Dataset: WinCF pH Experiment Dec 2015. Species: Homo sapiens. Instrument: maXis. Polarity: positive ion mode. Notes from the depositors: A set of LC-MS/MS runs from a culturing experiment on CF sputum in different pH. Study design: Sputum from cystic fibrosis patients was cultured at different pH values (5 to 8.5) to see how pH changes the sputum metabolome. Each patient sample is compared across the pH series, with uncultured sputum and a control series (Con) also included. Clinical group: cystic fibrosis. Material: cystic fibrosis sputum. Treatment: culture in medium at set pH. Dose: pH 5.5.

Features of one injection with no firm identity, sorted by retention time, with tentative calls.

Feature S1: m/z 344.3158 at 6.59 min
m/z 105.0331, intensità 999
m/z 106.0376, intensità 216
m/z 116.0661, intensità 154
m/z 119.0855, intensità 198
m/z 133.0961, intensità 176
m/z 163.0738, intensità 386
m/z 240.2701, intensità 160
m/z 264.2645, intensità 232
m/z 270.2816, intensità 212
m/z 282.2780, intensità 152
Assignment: Best ion formula, uncertain: C20H42NO3+. A better scan would help confirm this.

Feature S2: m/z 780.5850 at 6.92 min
m/z 149.1281, intensità 197
m/z 184.0724, intensità 999
m/z 339.2828, intensità 165
m/z 361.2717, intensità 496 <C23H37O3+>
m/z 387.2879, intensità 492 <C25H39O3+>
m/z 389.3049, intensità 342 <C25H41O3+>
m/z 392.2885, intensità 179 <C20H43NO4P+>
m/z 482.3261, intensità 213
m/z 592.5515, intensità 166 <C42H72O+•>
m/z 723.4815, intensità 181
Assignment: Best ion formula, uncertain: C45H83NO7P+. Confidence 0.81.

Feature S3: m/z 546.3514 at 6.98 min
m/z 104.1071, intensità 455 <C5H14NO+>
m/z 133.0877, intensità 245
m/z 165.0919, intensità 221
m/z 184.0726, intensità 999
m/z 247.2067, intensità 277
m/z 292.2266, intensità 219 <C18H30NO2+>
m/z 317.2091, intensità 283
m/z 461.2574, intensità 253
m/z 487.2794, intensità 797 <C23H45NaO7P+ (loss of C3H9N)>
m/z 488.2883, intensità 373
Assignment: The ion is C26H54NNaO7P+. Class: Glycerophospholipids. A better scan would help confirm this. Confidence 0.95.

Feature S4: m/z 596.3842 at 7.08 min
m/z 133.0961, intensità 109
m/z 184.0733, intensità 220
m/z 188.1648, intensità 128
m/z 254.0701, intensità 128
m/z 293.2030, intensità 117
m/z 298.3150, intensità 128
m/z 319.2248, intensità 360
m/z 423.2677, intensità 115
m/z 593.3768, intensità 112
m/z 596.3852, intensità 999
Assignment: Small ions: 133.0961 C5H13N2O2+.

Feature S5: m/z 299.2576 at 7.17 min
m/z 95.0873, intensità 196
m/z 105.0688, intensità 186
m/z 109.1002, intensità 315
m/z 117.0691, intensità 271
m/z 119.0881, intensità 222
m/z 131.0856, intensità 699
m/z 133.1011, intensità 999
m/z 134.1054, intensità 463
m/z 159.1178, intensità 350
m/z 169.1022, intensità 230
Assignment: Best ion formula, uncertain: C18H35O3+. Much of the strong signal is not assigned to this ion.

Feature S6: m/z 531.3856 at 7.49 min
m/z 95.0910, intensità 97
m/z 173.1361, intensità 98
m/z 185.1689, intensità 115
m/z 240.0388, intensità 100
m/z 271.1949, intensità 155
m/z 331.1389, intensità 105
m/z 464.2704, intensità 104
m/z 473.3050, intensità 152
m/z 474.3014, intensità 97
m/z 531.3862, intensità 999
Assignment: Best ion formula, uncertain: C27H56NaO8+. Another ion of the same compound would help confirm this.

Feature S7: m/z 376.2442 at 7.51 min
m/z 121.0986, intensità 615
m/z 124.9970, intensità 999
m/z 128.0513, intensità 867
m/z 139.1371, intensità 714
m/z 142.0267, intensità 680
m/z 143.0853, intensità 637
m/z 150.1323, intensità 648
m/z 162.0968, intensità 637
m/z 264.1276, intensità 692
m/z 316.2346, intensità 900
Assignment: Best ion formula, uncertain: C22H34NO4+. A better scan would help confirm this. Much of the strong signal is not assigned to this ion.

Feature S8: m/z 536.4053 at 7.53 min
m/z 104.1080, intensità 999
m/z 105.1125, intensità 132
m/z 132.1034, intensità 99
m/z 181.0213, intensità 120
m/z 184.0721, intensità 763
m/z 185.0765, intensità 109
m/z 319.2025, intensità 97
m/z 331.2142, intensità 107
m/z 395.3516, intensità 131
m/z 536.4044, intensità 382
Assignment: Best ion formula, uncertain: C28H59NO6P+. A better scan would help confirm this.

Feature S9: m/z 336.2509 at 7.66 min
m/z 107.0852, intensità 117 <C8H11+>
m/z 110.0587, intensità 117 <C6H8NO+>
m/z 129.1061, intensità 132
m/z 165.0893, intensità 119 <C10H13O2+>
m/z 184.0696, intensità 170
m/z 195.0909, intensità 148
m/z 224.1257, intensità 999 <C12H18NO3+>
m/z 224.1567, intensità 133 <C17H20+•>
m/z 225.1275, intensità 174
m/z 336.2499, intensità 371 <C20H34NO3+ (precursor)>
Assignment: Best ion formula, uncertain: C20H34NO3+. Confidence 0.64.

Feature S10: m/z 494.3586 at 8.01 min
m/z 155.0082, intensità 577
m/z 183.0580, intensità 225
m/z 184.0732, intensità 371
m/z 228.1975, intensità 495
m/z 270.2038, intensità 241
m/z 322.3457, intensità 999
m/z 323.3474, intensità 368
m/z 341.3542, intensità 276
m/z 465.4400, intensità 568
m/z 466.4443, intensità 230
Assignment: The ion is C25H53NO6P+. A better scan would help confirm this.

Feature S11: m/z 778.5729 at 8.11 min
m/z 146.9814, intensità 90
m/z 184.0723, intensità 999
m/z 185.0750, intensità 189
m/z 361.2741, intensità 182 <C23H37O3+>
m/z 363.2878, intensità 114 <C23H39O3+>
m/z 387.2883, intensità 245 <C25H39O3+>
m/z 388.2926, intensità 124
m/z 389.3003, intensità 139
m/z 599.4985, intensità 169 <C39H67O4+>
m/z 723.4894, intensità 229
Assignment: Ion C45H81NO7P+, likely [M+H]+ of C45H80NO7P; structure open. Class: Glycerophospholipids. Confidence 0.90.

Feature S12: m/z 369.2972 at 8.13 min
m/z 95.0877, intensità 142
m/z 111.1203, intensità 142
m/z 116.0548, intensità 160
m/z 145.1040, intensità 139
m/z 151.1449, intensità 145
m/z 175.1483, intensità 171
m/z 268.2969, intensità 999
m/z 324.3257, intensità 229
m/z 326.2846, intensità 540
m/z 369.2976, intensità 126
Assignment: Best ion formula, uncertain: C22H41O4+. Much of the strong signal is not assigned to this ion.

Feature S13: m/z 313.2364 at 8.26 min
m/z 97.1021, intensità 107
m/z 99.0448, intensità 999 <C5H7O2+>
m/z 111.0776, intensità 102
m/z 127.0394, intensità 887 <C6H7O3+>
m/z 131.0837, intensità 99
m/z 172.0866, intensità 100
m/z 173.1260, intensità 115
m/z 253.1396, intensità 102
m/z 254.1590, intensità 105
m/z 256.2677, intensità 125
Assignment: Ion C18H33O4+, likely [M+H]+ of C18H32O4; structure open. Confidence 0.77.

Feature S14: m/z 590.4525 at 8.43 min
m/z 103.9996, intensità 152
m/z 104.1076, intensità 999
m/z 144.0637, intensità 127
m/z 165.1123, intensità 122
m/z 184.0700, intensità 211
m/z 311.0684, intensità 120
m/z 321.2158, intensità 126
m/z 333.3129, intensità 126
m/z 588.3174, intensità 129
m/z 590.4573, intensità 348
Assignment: Best ion formula, uncertain: C32H65NO6P+.

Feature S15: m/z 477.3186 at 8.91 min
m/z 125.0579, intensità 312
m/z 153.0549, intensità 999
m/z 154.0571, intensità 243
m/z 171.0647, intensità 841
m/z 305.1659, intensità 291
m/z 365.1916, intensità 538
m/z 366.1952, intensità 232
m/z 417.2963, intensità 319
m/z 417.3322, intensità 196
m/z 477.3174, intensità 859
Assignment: Best ion formula, uncertain: C28H45O6+.

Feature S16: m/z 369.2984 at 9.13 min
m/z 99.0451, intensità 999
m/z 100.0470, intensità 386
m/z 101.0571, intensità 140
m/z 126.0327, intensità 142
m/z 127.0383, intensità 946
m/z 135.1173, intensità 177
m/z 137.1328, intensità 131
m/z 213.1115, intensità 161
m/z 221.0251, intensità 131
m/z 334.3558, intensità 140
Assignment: Best ion formula, uncertain: C22H41O4+.

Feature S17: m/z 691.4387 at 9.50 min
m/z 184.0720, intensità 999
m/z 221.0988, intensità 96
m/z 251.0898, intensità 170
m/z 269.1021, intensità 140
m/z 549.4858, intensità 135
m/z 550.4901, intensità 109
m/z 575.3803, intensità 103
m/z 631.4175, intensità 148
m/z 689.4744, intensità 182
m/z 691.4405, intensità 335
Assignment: Precursor loses C2H4O2 to 631.4175.

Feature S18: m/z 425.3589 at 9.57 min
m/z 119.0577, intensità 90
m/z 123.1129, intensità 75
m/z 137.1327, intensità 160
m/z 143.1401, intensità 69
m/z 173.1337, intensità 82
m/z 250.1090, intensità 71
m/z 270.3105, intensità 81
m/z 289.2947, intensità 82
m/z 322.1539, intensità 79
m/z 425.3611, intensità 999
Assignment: Small ions: 137.1327 C10H17+.

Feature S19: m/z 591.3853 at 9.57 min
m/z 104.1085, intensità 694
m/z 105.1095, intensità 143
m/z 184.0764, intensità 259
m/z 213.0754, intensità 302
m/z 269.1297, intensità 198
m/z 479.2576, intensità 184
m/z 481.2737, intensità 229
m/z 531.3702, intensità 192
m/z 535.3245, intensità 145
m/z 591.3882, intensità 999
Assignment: Precursor loses C4H8 to 535.3245.

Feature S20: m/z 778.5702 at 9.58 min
m/z 146.9818, intensità 126 <C2H5NaO4P+>
m/z 184.0722, intensità 999
m/z 185.0756, intensità 133
m/z 361.2698, intensità 126
m/z 389.3049, intensità 122 <C25H41O3+>
m/z 392.2907, intensità 48
m/z 577.5173, intensità 46
m/z 599.5020, intensità 97
m/z 721.5145, intensità 44
m/z 723.4941, intensità 169
Assignment: Best ion formula, uncertain: C43H82NNaO7P+. Confidence 0.74.

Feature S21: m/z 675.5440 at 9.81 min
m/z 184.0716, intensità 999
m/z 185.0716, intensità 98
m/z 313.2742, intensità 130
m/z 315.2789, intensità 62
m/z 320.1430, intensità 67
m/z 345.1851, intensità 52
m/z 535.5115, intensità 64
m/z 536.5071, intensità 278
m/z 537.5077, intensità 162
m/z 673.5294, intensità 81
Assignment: A weak lead: SM 32:1;O2, C37H75N2O6P, [M+H]+. A better scan would help confirm this. Confidence 0.64.

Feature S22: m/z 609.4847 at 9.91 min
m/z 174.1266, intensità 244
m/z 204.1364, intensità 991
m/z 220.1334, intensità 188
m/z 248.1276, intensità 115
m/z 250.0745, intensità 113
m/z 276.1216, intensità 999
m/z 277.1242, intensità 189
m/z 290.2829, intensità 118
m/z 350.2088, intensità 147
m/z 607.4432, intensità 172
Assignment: Small ions: 174.1266 C12H16N+.

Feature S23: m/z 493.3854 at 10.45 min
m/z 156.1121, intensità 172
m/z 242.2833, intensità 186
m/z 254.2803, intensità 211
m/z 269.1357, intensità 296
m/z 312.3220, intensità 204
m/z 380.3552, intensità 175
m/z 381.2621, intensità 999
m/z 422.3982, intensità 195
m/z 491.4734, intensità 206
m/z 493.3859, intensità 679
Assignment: Small ions: 156.1121 C7H14N3O+.

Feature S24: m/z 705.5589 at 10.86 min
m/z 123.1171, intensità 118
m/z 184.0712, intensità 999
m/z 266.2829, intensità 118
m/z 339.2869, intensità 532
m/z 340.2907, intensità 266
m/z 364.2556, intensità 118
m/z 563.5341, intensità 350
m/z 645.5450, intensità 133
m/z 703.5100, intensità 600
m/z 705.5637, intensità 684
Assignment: Small ions: 123.1171 C9H15+.

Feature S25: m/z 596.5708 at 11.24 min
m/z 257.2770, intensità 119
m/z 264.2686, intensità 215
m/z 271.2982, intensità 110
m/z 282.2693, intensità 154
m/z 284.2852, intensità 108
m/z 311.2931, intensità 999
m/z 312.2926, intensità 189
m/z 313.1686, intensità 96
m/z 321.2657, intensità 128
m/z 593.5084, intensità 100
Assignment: No annotation.

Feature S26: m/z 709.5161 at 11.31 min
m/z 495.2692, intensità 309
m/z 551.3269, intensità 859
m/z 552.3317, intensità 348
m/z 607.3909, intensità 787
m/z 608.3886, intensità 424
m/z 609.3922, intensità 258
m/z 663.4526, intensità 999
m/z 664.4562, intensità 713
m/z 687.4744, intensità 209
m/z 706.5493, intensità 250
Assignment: Precursor loses C2H7N to 664.4562.

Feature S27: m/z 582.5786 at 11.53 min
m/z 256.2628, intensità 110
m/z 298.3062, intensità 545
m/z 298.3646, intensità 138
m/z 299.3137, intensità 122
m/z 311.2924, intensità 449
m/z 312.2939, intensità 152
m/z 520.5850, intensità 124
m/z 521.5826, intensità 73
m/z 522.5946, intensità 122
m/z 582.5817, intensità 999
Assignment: Best ion formula, uncertain: C37H76NO3+.

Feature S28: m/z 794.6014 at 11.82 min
m/z 130.0999, intensità 85
m/z 164.0363, intensità 105
m/z 184.0711, intensità 999
m/z 184.1102, intensità 125
m/z 341.3247, intensità 87
m/z 536.5696, intensità 98
m/z 735.5313, intensità 119 <C43H76O7P+ (loss of C3H9N)>
m/z 791.5524, intensità 105
m/z 792.5255, intensità 88
m/z 794.5997, intensità 301 <C46H85NO7P+ (precursor)>
Assignment: Likely the lipid PC O-38:5 (C46H84NO7P, [M+H]+). Confidence 0.74.

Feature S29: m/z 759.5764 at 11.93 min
m/z 146.9778, intensità 78
m/z 184.0720, intensità 999
m/z 339.2869, intensità 69
m/z 340.2840, intensità 88
m/z 365.2997, intensità 60
m/z 641.5034, intensità 54
m/z 692.6104, intensità 53
m/z 701.5632, intensità 52 <C44H78O4P+ (loss of CH2N2O)>
m/z 757.6732, intensità 78
m/z 759.5764, intensità 377 <C45H80N2O5P+ (precursor)>
Assignment: A weak lead: SM 40:6;O2, C45H81N2O6P, [M+H-H2O]+. Confidence 0.57.

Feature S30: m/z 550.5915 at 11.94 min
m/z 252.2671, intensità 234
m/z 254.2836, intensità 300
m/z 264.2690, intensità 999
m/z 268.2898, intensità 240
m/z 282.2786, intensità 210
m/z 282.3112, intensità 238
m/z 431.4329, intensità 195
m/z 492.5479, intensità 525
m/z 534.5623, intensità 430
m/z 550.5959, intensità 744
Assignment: Ranked ion formulas (unconfirmed): C37H76NO+, score 0.54. Top candidate: [M+H]+ of C37H75NO. Under C37H76NO+: fragments: 534.5623 C36H72NO+, 492.5479 C34H70N+, 282.2786 C18H36NO+, 264.2690 C18H34N+, 254.2836 C17H36N+, 252.2671 C17H34N+.
